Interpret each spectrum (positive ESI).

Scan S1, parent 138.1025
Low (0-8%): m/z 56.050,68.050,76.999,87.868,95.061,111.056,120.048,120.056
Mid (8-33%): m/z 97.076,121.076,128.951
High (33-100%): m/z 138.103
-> Precursor loses NH3 to 121.076. The ion is C7H12N3+. This scan alone may not settle the call. RT 17.0 min.

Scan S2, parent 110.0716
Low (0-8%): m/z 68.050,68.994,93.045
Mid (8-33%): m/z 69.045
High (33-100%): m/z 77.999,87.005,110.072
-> Ion formula probably C5H8N3+. This scan alone may not settle the call. Much of the strong signal is not assigned to this ion. RT 16.8 min.

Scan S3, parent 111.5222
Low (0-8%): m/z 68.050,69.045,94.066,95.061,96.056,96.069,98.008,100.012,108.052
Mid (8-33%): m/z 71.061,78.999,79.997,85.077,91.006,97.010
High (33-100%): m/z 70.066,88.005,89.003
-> No confident formula. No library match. RT 16.8 min.

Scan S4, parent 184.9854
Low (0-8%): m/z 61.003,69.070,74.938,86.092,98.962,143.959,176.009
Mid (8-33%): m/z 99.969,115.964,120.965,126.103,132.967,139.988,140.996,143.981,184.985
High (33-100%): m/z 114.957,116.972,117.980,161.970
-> Reads as inorganic or metal-containing ion. RT 16.8 min.

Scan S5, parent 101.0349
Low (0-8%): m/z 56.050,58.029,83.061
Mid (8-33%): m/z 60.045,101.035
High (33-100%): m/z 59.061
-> The ion is C3H5N2O2+. This scan alone may not settle the call. Much of the strong signal is not assigned to this ion. RT 16.9 min.

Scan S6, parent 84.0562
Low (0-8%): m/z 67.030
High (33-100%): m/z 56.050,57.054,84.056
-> Ion C3H6N3+, likely [M+H]+ of C3H5N3; structure open. RT 16.9 min.

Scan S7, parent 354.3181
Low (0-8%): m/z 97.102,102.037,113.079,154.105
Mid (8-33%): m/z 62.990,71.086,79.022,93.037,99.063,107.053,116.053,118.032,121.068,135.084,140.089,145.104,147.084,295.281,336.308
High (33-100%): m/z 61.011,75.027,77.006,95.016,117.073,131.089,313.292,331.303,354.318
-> Fragments with one fitting formula: 97.102 C7H13+, 71.086 C5H11+. No confident formula. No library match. RT 16.9 min.

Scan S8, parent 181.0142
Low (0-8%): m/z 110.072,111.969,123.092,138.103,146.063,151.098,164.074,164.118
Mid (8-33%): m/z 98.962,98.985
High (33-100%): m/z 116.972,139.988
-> Reads as inorganic or metal-containing ion. This scan alone may not settle the call. RT 16.9 min.

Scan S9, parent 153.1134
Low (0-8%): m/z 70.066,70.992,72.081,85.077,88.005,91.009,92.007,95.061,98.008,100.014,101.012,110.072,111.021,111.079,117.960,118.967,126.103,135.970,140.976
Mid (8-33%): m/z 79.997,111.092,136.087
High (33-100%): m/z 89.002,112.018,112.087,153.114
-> Precursor loses NH3 to 136.087. The ion is C7H13N4+. RT 16.9 min.

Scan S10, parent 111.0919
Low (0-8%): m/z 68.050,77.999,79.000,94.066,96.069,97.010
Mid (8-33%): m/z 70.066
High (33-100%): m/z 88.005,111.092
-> The ion is C6H11N2+. RT 16.8 min.

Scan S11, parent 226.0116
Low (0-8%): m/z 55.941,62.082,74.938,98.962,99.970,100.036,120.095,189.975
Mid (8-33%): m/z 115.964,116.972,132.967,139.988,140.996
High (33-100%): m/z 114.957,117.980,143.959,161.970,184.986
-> Reads as inorganic or metal-containing ion. RT 16.9 min.

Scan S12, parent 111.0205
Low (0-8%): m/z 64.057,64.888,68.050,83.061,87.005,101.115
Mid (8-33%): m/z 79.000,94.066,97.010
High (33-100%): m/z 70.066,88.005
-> No confident formula. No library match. RT 16.8 min.

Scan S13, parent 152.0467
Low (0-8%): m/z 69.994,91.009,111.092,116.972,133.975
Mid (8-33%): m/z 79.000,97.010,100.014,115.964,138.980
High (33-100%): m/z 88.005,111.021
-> Ion formula probably C4H11NO3P+. Another ion of the same compound would help confirm this. Much of the strong signal is not assigned to this ion. RT 16.9 min.

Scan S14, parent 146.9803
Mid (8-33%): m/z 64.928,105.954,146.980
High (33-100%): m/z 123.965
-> Likely magnesium adduct ion: MgC2H4N2O2Cl+. RT 16.9 min.

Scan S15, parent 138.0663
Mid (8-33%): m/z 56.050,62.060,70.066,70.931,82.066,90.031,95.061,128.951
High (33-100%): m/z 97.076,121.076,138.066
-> Precursor loses HNCO to 95.061. The ion is C6H8N3O+. This scan alone may not settle the call. RT 16.8 min.

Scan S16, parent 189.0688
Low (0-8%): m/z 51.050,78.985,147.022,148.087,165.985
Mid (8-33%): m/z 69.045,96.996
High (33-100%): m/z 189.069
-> Precursor loses C3H6 to 147.022. Ion formula probably C7H13N2O2S+. This scan alone may not settle the call. RT 17.0 min.

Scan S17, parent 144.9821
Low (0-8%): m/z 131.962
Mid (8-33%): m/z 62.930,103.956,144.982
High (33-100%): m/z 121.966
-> Reads as inorganic or metal-containing ion. RT 16.9 min.

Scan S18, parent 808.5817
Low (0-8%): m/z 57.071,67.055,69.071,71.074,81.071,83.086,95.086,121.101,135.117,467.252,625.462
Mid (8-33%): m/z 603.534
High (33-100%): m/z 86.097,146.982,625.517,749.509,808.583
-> Precursor loses C3H9N to 749.509. Ion C44H84NNaO8P+, likely [M+Na]+ of C44H84NO8P; structure open. Likely class: Glycerophospholipids. RT 16.8 min.

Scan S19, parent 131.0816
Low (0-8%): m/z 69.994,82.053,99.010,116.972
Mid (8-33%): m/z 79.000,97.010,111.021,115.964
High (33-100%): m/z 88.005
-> Ion formula probably C5H11N2O2+. Another ion of the same compound would help confirm this. Much of the strong signal is not assigned to this ion. RT 16.9 min.

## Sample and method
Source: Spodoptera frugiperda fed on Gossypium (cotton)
Instrument: Q Exactive
Preparation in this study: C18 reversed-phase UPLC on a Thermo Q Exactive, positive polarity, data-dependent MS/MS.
Sample: material: larval faeces; method: C18 reversed phase UPLC, positive mode, Q Exactive
Project: Massive Cotton pos gutcontent faeces
Repository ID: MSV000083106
